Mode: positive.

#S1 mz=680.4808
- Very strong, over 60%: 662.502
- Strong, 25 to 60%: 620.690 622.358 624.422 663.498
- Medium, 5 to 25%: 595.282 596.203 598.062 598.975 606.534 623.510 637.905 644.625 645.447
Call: Precursor loses H2O + NH3 to 645.447, C4H8 to 624.422. Retention 5155 s.

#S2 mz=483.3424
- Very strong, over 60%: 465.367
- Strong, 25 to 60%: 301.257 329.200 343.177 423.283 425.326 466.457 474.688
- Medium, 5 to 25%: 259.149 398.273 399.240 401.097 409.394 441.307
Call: Tentative composition C29H48NaO4+. Another ion of the same compound would help confirm this. Retention 5179 s.

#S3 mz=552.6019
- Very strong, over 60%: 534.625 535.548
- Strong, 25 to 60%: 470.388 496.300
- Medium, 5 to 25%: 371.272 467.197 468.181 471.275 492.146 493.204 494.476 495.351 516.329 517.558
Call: Tentative composition C37H78NO+. This scan alone may not settle the call. Retention 5213 s.

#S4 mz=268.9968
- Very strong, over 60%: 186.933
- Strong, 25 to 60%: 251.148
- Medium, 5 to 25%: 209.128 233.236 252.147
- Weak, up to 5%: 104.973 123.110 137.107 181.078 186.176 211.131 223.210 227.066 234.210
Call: Probably not a sample metabolite as such: salt cluster ion, C6H9O6Na4+. This scan alone may not settle the call. Retention 5202 s.

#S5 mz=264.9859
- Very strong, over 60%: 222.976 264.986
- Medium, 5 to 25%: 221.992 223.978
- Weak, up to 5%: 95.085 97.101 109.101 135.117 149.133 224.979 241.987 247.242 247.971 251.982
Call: Tentative formulas, best first: C4H11O9P2+ (32% of fragment height). Precursor loses C2H2O to 222.976. Retention 5167 s.

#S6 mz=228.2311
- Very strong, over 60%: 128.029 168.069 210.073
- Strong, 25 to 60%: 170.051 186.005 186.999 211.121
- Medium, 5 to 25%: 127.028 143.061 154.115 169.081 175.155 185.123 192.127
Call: Tentative composition C14H30NO+. This scan alone may not settle the call. Some main peaks are unassigned, so the spectrum may be mixed. Retention 5186 s.

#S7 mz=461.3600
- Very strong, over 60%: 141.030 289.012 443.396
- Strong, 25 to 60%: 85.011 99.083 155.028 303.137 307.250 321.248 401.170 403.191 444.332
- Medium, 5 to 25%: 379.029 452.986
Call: Tentative composition C29H49O4+. This scan alone may not settle the call. Some main peaks are unassigned, so the spectrum may be mixed. Retention 5158 s.

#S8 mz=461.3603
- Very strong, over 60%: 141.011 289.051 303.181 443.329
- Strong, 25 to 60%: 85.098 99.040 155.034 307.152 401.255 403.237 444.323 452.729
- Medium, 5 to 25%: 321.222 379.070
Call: Tentative composition C29H49O4+. This scan alone may not settle the call. Some main peaks are unassigned, so the spectrum may be mixed. Retention 5227 s.

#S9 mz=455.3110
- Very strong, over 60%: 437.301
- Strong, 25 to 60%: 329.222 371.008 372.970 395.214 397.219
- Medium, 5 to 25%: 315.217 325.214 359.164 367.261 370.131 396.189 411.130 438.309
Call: Tentative composition C27H44NaO4+. Another ion of the same compound would help confirm this. Retention 5211 s.

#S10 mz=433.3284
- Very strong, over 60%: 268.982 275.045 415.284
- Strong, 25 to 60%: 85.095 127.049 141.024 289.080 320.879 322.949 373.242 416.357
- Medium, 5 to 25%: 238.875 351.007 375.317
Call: Tentative composition C27H45O4+. This scan alone may not settle the call. Some main peaks are unassigned, so the spectrum may be mixed. Retention 5205 s.

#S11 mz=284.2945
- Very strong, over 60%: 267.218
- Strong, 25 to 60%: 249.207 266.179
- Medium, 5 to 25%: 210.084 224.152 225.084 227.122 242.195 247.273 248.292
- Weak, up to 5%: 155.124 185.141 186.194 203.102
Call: Tentative composition C18H38NO+. This scan alone may not settle the call. Some main peaks are unassigned, so the spectrum may be mixed. Retention 5152 s.

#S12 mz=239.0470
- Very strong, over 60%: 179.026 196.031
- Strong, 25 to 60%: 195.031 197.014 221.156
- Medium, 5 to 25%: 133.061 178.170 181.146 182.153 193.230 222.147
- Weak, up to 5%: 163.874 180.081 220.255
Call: Likely inorganic or metal-containing ion. This scan alone may not settle the call. Retention 5218 s.

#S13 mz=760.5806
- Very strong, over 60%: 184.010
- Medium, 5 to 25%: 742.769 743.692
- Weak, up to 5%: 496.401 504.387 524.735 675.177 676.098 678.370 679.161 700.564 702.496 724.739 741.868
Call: Tentative composition C42H83NO8P+. Retention 5170 s.

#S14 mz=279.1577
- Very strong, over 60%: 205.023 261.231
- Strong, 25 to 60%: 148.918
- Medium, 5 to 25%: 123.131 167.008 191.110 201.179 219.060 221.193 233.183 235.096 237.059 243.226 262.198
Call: The ion is C16H23O4+. This scan alone may not settle the call. Some main peaks are unassigned, so the spectrum may be mixed. Retention 5212 s.

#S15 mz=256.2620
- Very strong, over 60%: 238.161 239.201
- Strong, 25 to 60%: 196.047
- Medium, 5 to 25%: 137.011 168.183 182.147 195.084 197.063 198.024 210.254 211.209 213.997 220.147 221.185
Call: Tentative composition C16H34NO+. Some main peaks are unassigned, so the spectrum may be mixed. Retention 5171 s.

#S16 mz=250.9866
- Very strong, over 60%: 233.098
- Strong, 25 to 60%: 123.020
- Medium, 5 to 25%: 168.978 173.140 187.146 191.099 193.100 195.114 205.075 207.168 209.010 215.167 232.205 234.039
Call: Likely inorganic or metal-containing ion. This scan alone may not settle the call. Retention 5183 s.

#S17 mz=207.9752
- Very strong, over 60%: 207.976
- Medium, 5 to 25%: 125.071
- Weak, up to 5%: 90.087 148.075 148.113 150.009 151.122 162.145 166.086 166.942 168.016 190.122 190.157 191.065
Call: Not annotated. Retention 5161 s.

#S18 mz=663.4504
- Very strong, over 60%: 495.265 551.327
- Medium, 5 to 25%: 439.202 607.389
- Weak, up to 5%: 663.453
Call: [M+H]+ of C42H63O4P; best candidate, uncertain: Tris(2,4-di-tert-butylphenyl)phosphate, CC(C)(C)c1ccc(OP(=O)(Oc2ccc(C(C)(C)C)cc2C(C)(C)C)Oc2ccc(C(C)(C)C)cc2C(C)(C)C)c(C(C)(C)C)c1. Likely class: Organic phosphoric acids and derivatives. Retention 5198 s.
Structure candidates for C42H63O4P [M+H]+, most likely first: Tris(2,4-di-tert-butylphenyl)phosphate, CC(C)(C)c1ccc(OP(=O)(Oc2ccc(C(C)(C)C)cc2C(C)(C)C)Oc2ccc(C(C)(C)C)cc2C(C)(C)C)c(C(C)(C)C)c1, p=0.54; tris(3,5-ditert-butylphenyl) phosphate, CC(C)(C)c1cc(OP(=O)(Oc2cc(C(C)(C)C)cc(C(C)(C)C)c2)Oc2cc(C(C)(C)C)cc(C(C)(C)C)c2)cc(C(C)(C)C)c1, p=0.04; none of these, p=0.42
Annotated peaks: 663.453 C42H64O4P+ (precursor); 607.389 C38H56O4P+ (C4H8 lost); 551.327 C34H48O4P+; 495.265 C30H40O4P+; 439.202 C26H32O4P+

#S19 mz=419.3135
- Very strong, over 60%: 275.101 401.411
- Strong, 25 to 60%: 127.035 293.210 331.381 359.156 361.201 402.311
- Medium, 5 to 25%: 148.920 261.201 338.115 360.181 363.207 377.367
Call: Tentative composition C26H43O4+. Some main peaks are unassigned, so the spectrum may be mixed. Retention 5222 s.

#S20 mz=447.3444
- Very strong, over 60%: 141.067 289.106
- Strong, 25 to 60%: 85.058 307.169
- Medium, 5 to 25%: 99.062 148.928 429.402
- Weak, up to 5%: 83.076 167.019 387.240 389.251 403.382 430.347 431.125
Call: Tentative composition C28H47O4+. This scan alone may not settle the call. Some main peaks are unassigned, so the spectrum may be mixed. Retention 5191 s.

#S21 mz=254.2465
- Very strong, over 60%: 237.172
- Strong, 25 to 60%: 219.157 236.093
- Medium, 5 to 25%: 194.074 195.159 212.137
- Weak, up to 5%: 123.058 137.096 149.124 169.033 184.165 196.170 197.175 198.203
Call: Tentative composition C16H32NO+. Some main peaks are unassigned, so the spectrum may be mixed. Retention 5223 s.

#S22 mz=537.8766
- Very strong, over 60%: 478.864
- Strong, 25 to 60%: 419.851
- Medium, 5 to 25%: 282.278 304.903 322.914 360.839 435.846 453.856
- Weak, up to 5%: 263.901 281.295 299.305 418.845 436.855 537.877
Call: Likely inorganic or metal-containing ion. Retention 5229 s.

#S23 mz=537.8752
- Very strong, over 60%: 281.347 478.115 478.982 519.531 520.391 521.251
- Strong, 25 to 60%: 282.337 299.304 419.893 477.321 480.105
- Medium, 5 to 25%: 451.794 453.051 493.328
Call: Likely inorganic or metal-containing ion. This scan alone may not settle the call. Retention 5159 s.

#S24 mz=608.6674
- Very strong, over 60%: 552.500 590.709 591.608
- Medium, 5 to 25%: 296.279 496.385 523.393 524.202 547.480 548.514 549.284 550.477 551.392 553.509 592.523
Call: Likely inorganic or metal-containing ion. Retention 5187 s.

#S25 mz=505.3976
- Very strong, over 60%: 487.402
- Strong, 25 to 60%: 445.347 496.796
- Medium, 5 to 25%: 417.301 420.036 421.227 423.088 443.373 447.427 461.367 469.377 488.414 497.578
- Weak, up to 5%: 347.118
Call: Tentative composition C30H53N2O4+. This scan alone may not settle the call. Retention 5177 s.

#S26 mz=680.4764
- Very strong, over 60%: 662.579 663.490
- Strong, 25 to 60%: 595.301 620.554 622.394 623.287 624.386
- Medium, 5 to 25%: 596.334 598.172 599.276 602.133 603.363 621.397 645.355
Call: Tentative composition C42H67NO4P+. Another ion of the same compound would help confirm this. Some main peaks are unassigned, so the spectrum may be mixed. Retention 5219 s.

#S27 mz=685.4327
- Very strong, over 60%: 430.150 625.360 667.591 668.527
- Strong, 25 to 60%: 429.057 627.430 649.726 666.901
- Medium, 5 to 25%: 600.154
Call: The ion is C42H63NaO4P+. Another ion of the same compound would help confirm this. Retention 5209 s.

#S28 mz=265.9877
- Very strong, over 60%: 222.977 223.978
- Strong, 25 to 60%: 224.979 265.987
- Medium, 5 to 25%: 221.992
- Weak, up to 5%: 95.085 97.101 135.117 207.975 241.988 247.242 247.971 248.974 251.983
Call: Likely inorganic or metal-containing ion. Retention 5166 s.

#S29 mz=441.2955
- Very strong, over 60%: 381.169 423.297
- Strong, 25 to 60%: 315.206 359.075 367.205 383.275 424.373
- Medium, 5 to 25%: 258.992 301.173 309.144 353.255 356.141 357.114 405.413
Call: Tentative composition C26H42NaO4+. Another ion of the same compound would help confirm this. Retention 5172 s.

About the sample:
Source: Homo sapiens
Instrument: LTQ Orbitrap Velos
Preparation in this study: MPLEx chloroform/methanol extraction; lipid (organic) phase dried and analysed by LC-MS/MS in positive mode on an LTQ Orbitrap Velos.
Treatment: MERS-CoV delta16 mutant infection
Method: lipidomics, positive mode
Material: Calu-3 2B4 cells
Time: 18 hours
Study: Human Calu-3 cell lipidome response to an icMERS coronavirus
